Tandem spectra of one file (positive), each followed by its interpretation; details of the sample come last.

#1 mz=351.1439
strong (>30%): 287.1284 [C17H19O4+] 305.1398 333.1358 351.1448 [C18H23O7+ precursor]
medium (5-30%): 157.1012 [C12H13+] 199.1119 [C14H15O+] 241.1233 [C16H17O2+] 259.1325 [C16H19O3+] 269.1175 [C17H17O3+] 315.1237 [C18H19O5+]
Call: Likely formula C18H22O7 ([M+H]+, ion C18H23O7+). Confidence 0.92. Eluted at 4.5 min.

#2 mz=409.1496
strong (>30%): 391.1376 409.1478 [C20H25O9+ precursor]
medium (5-30%): 253.1221 [C17H17O2+] 285.1126 [C17H17O4+] 299.1282 [C18H19O4+] 317.1390 [C18H21O5+] 327.1227 [C19H19O5+] 345.1341 [C19H21O6+] 363.1457 373.1240
Call: Likely formula C20H24O9 ([M+H]+, ion C20H25O9+). Confidence 0.91. Eluted at 4.7 min.

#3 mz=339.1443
strong (>30%): 187.1117 [C13H15O+] 215.1072 [C14H15O2+] 229.1228 [C15H17O2+] 257.1175 [C16H17O3+] 275.1285 [C16H19O4+] 293.1390 [C16H21O5+] 303.1236 [C17H19O5+] 321.1349 339.1431 [C17H23O7+ precursor]
medium (5-30%): 173.0964 [C12H13O+]
Call: Likely formula C17H22O7 ([M+H]+, ion C17H23O7+). Confidence 0.95. Eluted at 4.6 min.

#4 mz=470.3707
strong (>30%): 453.3439 [C24H45N4O4+]
medium (5-30%): 100.1122 [C6H14N+] 209.1651 [C12H21N2O+] 210.1490 [C12H20NO2+] 226.1917 [C12H24N3O+] 336.2287 435.3333 [C24H43N4O3+]
weak (<5%): 182.1540 326.2805
Call: Tentatively O=C1CCCCC(=O)NCCCCCCNC(=O)CCCCC(=O)NCCCCCCN1 (C24H44N4O4, [M+NH4]+). Confidence 0.68. Eluted at 4.7 min.
Structure candidates for C24H44N4O4 [M+NH4]+, most likely first: O=C1CCCCC(=O)NCCCCCCNC(=O)CCCCC(=O)NCCCCCCN1, p=0.68; something else, p=0.32

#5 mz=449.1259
strong (>30%): 177.0677 [C7H14O3P+ (*CC1(CC)COP(C)(=O)OC1)]
medium (5-30%): 81.0701 [C6H9+] 97.0049 [CH6O3P+] 273.0658 [C8H19O6P2+ (*OP(C)(=O)OCC1(CC)COP(C)(=O)OC1)] 413.1618 431.1783
weak (<5%): 95.0493 [C6H7O+] 99.0806 [C6H11O+] 135.0208 [C4H8O3P+] 431.1268
Call: [M+H]+ of C15H31O9P3, probably CCC1(COP(C)(=O)OCC2(CC)COP(C)(=O)OC2)COP(C)(=O)OC1. Confidence 0.72. Eluted at 4.6 min.
Structure candidates for C15H31O9P3 [M+H]+, most likely first: CCC1(COP(C)(=O)OCC2(CC)COP(C)(=O)OC2)COP(C)(=O)OC1, p=0.72; something else, p=0.28

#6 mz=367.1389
strong (>30%): 112.0759 257.1174 [C16H17O3+] 285.1127 [C17H17O4+] 303.1232 [C17H19O5+] 321.1347 331.1181 [C18H19O6+] 349.1301 367.1381 [C18H23O8+ precursor]
medium (5-30%): 215.1067 [C14H15O2+] 331.1553
Call: The ion is C18H23O8+. May be an in-source fragment. Confidence 0.99. Eluted at 4.4 min.

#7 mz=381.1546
strong (>30%): 271.1332 [C17H19O3+] 299.1283 [C18H19O4+] 317.1390 [C18H21O5+] 335.1497 [C18H23O6+] 345.1340 [C19H21O6+] 363.1454 381.1555 [C19H25O8+ precursor]
medium (5-30%): 229.1228 [C15H17O2+] 257.1178 [C16H17O3+] 363.1010
Call: Likely formula C19H24O8 ([M+H]+, ion C19H25O8+). Confidence 0.95. Eluted at 4.5 min.

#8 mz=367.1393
strong (>30%): 215.1068 [C14H15O2+] 257.1172 [C16H17O3+] 285.1124 [C17H17O4+] 303.1237 [C17H19O5+] 321.1344 [C17H21O6+] 331.1184 [C18H19O6+] 349.1296 367.1379 [C18H23O8+ precursor]
medium (5-30%): 243.1015 [C15H15O3+] 285.1484
Call: Likely formula C18H22O8 ([M+H]+, ion C18H23O8+). Confidence 0.88. Eluted at 4.5 min.

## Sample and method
Source given for the study: environmental samples
MS platform: Q Exactive
Time: initial
Extract: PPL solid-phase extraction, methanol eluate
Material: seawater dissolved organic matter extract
Setting: dark incubation experiment
Data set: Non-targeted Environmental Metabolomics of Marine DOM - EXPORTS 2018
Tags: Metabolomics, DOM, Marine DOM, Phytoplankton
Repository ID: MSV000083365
